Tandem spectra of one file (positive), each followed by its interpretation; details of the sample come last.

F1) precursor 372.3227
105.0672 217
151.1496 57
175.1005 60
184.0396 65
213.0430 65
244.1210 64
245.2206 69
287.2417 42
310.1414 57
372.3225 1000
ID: Ion formula probably C23H43NNaO+. This ion alone may not settle the call. Elutes at 8.7 min.

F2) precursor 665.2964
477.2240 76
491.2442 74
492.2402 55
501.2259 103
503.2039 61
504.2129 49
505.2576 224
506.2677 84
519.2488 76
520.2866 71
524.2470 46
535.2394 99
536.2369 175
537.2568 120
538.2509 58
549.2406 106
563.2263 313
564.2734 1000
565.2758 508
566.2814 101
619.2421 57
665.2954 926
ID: Candidate ion formulas, none certain: C41H42N2NaO5+ (score 0.13, explains 100%). Elutes at 8.7 min.

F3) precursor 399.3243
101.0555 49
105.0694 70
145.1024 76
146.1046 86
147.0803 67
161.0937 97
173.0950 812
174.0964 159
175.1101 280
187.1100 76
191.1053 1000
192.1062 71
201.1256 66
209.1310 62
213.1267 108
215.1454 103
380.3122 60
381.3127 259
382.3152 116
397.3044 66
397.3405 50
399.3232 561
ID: Losses from the precursor: H2O to 381.3127. Candidate ion formulas, none certain: C27H43O2+ (score 0.95, explains 47%). Assuming C27H43O2+: assigned ions: 381.3127 C27H41O+, 213.1267 C15H17O+, 209.1310 C16H17+, 191.1053 C12H15O2+, 173.0950 C12H13O+, 147.0803 C10H11O+, 105.0694 C8H9+. Elutes at 8.3 min.

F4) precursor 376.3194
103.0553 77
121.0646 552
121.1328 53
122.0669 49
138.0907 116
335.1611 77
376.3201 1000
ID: [M+H]+ of C24H41NO2; probably N-[2-(4-hydroxyphenyl)ethyl]hexadecanamide, CCCCCCCCCCCCCCCC(=O)NCCc1ccc(O)cc1 or a near isomer. Likely class: Phenols. Elutes at 7.8 min.
Fragment ions: 376.3201 C24H42NO2+ (precursor); 138.0907 C8H12NO+; 121.0646 C8H9O+
Candidates for C24H41NO2 [M+H]+, with the chance of each: N-[2-(4-hydroxyphenyl)ethyl]hexadecanamide, CCCCCCCCCCCCCCCC(=O)NCCc1ccc(O)cc1 0.47; none of these 0.53

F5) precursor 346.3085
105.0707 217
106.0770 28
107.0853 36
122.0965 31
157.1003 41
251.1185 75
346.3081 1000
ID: Ion formula probably C21H41NNaO+. This ion alone may not settle the call. Elutes at 8.5 min.

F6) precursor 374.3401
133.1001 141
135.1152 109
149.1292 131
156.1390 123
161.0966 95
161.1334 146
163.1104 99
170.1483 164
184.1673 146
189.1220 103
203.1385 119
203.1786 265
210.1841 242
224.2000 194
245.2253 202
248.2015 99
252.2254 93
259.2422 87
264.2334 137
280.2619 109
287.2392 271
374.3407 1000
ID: Ion formula probably C25H44NO+. Elutes at 8.6 min.

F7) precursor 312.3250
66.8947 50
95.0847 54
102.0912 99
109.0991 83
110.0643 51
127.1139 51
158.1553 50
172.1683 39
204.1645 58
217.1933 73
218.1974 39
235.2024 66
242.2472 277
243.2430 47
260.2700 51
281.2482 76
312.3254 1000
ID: Likely formula C20H41NO ([M+H]+, ion C20H42NO+). Elutes at 8.6 min.

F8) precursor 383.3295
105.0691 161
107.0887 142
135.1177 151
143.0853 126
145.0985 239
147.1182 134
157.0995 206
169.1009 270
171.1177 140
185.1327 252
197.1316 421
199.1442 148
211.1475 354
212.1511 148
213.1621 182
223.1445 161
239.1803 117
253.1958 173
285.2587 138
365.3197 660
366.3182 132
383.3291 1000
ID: Composition C27H43O+; not identified further. Elutes at 8.8 min.

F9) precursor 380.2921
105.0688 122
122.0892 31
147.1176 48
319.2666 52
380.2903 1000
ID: Composition C24H39NNaO+; not identified further. This ion alone may not settle the call. Elutes at 8.3 min.

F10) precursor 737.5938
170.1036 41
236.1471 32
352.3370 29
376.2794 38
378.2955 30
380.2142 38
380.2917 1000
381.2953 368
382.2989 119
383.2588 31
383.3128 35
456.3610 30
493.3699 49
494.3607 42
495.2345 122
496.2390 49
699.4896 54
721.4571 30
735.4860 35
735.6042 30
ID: Likely formula C24H39NO ([2M+Na]+, ion C48H78N2NaO2+). This ion alone may not settle the call. Elutes at 8.3 min.

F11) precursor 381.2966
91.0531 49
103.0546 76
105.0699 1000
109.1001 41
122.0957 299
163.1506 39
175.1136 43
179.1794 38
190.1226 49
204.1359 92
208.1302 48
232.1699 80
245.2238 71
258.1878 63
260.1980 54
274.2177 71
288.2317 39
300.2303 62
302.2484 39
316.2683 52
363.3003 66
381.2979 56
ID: By mass alone: 122.0957 C8H12N+, 105.0699 C8H9+, 103.0546 C8H7+. Elutes at 8.6 min.

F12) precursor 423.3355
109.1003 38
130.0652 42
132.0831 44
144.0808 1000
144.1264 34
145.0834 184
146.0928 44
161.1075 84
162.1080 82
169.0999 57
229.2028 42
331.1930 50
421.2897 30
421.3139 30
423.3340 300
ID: By mass alone: 169.0999 C13H13+, 144.0808 C10H10N+. Elutes at 8.2 min.

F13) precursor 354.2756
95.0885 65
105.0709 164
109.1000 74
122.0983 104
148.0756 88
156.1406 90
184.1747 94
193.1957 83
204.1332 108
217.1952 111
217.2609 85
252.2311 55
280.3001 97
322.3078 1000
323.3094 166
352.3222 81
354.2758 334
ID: Ion formula probably C22H37NNaO+. This ion alone may not settle the call. Much of the strong signal is not assigned to this ion. Elutes at 7.8 min.

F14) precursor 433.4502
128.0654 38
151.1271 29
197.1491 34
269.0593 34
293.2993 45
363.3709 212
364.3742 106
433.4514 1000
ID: Ion formula probably C29H57N2+. Elutes at 9.0 min.

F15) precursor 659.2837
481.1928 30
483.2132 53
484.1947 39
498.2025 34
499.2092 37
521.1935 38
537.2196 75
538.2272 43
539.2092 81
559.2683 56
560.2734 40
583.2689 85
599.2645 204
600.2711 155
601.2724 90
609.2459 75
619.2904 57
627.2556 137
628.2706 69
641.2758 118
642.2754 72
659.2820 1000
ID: Ion formula probably C37H40N4NaO6+. This ion alone may not settle the call. Elutes at 9.0 min.
Fragment ions: 659.2820 C37H40N4NaO6+ (precursor); 627.2556 C36H36N4NaO5+; 599.2645 C37H35N4O4+; 539.2092 C36H29NO4+•; 538.2272 C30H33N3NaO5+; 537.2196 C30H32N3NaO5+•; 484.1947 C27H29N2NaO5+•

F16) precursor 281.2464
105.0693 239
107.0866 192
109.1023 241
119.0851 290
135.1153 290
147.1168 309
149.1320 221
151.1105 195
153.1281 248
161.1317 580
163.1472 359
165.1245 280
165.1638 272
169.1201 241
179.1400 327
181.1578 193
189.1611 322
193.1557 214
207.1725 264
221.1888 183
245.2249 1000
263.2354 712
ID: Likely formula C18H32O2 ([M+H]+, ion C18H33O2+). Elutes at 7.7 min.
Fragment ions: 263.2354 C18H31O+; 245.2249 C18H29+; 221.1888 C15H25O+; 207.1725 C14H23O+; 181.1578 C12H21O+; 165.1638 C12H21+; 163.1472 C12H19+; 151.1105 C10H15O+; 149.1320 C11H17+; 147.1168 C11H15+; 119.0851 C9H11+; 105.0693 C8H9+

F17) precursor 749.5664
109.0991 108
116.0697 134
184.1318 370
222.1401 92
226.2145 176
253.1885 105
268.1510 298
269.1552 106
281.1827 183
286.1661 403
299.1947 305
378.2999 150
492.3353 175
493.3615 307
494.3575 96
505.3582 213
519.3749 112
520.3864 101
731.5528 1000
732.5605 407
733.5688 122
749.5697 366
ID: Losses from the precursor: H2O to 731.5528. By mass alone: 116.0697 C5H10NO2+. Elutes at 9.0 min.

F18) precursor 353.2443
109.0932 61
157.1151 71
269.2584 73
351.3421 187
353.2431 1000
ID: Composition C22H34NaO2+; not identified further. This ion alone may not settle the call. Elutes at 8.8 min.

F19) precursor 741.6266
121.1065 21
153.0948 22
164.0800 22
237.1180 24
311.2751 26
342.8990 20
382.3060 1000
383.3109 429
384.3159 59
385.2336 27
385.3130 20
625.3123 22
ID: [2M+Na]+ of C24H41NO; a weak lead is C16 0 N-Acyl 2-phenylethylamine, CCCCCCCCCCCCCCCC(=O)NCCc1ccccc1 or something close to it. This ion alone may not settle the call. Elutes at 9.0 min.
Fragment ions: 382.3060 C24H41NNaO+

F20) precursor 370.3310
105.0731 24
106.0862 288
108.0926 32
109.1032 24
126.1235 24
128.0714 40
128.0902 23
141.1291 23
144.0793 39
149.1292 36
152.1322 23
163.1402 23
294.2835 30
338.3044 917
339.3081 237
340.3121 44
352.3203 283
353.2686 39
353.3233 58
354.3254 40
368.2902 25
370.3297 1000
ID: Losses from the precursor: H2O to 352.3203, CH4O to 338.3044. Candidate ion formulas, none certain: C22H44NO3+ (score 0.94, explains 41%). Top candidate: [M+H]+ of C22H43NO3. Assuming C22H44NO3+: assigned ions: 352.3203 C22H42NO2+, 338.3044 C21H40NO2+, 106.0862 C4H12NO2+. Elutes at 7.8 min.

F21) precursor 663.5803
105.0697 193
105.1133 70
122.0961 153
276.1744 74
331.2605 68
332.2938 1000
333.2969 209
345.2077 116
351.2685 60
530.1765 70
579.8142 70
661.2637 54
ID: Likely formula C22H37NO ([2M+H]+, ion C44H75N2O2+). This ion alone may not settle the call. Elutes at 8.1 min.
Fragment ions: 351.2685 C25H35O+; 332.2938 C22H38NO+; 331.2605 C22H35O2+; 276.1744 C20H22N+; 122.0961 C8H12N+; 105.0697 C8H9+

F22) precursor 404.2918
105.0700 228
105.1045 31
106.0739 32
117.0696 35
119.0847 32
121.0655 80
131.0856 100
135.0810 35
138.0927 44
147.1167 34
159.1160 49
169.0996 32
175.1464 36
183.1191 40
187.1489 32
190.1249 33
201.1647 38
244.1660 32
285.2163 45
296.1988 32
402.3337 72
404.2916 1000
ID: Composition C26H39NNaO+; not identified further. This ion alone may not settle the call. Elutes at 8.0 min.

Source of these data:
Source: Alcyonacea (coral)
Instrument: maXis 4G
Study design: Extracts of coral samples and some cyanobacterial collections were profiled by LC-MS/MS for a GNPS molecular networking survey.
Preparation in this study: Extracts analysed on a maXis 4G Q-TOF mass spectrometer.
Method: maXis 4G, LC-MS/MS
Material: coral extract
Data set: SIO coral
Accession: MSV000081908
